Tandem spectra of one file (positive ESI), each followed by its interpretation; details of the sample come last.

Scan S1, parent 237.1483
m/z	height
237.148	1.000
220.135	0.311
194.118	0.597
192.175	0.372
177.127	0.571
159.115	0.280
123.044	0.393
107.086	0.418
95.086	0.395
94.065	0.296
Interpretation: Ion formula probably C14H21O3+. Retention time: 229 s.
Structure candidates for C14H20O3 [M+H]+, most likely first: CC1(O)C2OC(C)(C3C(=O)CCC23)C12CCC2 0.11 | COC(=O)C1CC2(C)C(C)C(=O)C3C1(C)C32C 0.08 | COC(=O)C1CC(=O)C2C(C=CC(C)C2C)C1 0.07 | 2-(3-acetyl-1-adamantyl)acetic acid, CC(=O)C12CC3CC(CC(CC(=O)O)(C3)C1)C2 0.03 | other 0.71
Peak assignments: 95.086 = C7H11+ | 107.086 = C8H11+ | 123.044 = C7H7O2+ | 177.127 = C12H17O+ (C2H4O2 lost) | 237.148 = C14H21O3+ precursor

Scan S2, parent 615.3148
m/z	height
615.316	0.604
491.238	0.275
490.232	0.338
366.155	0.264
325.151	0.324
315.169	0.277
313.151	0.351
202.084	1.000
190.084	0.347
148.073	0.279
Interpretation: [M+Na]+ of C33H44N4O6; best candidate, uncertain: Urobilinogen, CCC1=C(C)C(Cc2[nH]c(Cc3[nH]c(CC4NC(=O)C(C)=C4CC)c(C)c3CCC(=O)O)c(CCC(=O)O)c2C)NC1=O. Likely class: Tetrapyrroles and derivatives. Retention time: 232 s.
Structure candidates for C33H44N4O6 [M+Na]+, most likely first: Urobilinogen, CCC1=C(C)C(Cc2[nH]c(Cc3[nH]c(CC4NC(=O)C(C)=C4CC)c(C)c3CCC(=O)O)c(CCC(=O)O)c2C)NC1=O 0.69 | CCC1=C(C)C(Cc2[nH]c(Cc3[nH]c(CC4NC(=O)C(CC)=C4C)c(C)c3CCC(=O)O)c(CCC(=O)O)c2C)NC1=O 0.08 | other 0.23
Peak assignments: 148.073 = C7H11NNaO+ | 190.084 = C9H13NNaO2+ | 202.084 = C10H13NNaO2+ | 615.316 = C33H44N4NaO6+ precursor

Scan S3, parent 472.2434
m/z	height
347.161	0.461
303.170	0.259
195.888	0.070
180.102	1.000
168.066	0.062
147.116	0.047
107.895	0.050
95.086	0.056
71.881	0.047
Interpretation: Ion formula probably C25H34N3O6+. This ion alone may not settle the call. Retention time: 227 s.
Peak assignments: 95.086 = C7H11+ | 147.116 = C11H15+ | 168.066 = C8H10NO3+ | 180.102 = C10H14NO2+ | 303.170 = C17H23N2O3+ | 347.161 = C18H23N2O5+

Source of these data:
Species: Mus musculus
Acquired on: Q Exactive
Preparation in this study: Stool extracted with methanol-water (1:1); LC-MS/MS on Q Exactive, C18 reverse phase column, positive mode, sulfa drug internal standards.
Run details: latitude and longitude as deposited: 42.06 N, 87.67 W; material: stool; strain: C57BL/6N; sleep: ad libitum; extract: methanol-water (1:1); treatment: BBS (control); method: C18 reverse phase, positive mode, Q Exactive; time: pre sleep deprivation
Data set: ONR Primary - Stool
MassIVE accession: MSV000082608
